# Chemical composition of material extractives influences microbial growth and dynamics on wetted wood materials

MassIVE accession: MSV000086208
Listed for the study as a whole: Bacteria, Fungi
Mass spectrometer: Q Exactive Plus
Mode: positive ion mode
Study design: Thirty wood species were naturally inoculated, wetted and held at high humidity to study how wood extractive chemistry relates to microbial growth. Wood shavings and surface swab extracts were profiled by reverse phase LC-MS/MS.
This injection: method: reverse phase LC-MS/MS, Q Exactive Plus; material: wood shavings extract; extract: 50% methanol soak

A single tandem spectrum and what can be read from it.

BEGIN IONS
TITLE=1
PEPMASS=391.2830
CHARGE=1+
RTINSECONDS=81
149.0231 100 C8H5O3+
85.0283 42 C4H5O2+
201.0222 21
192.0172 15
127.0388 15 C6H7O3+
69.0336 14 C4H5O+
97.0281 13 C5H5O2+
73.0281 8 C3H5O2+
238.9860 5
172.0120 4
99.0438 4 C5H7O2+
178.9649 4
145.0494 4 C6H9O4+
171.0122 4
END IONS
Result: Likely formula C24H38O4 ([M+H]+, ion C24H39O4+). Confidence 0.89.
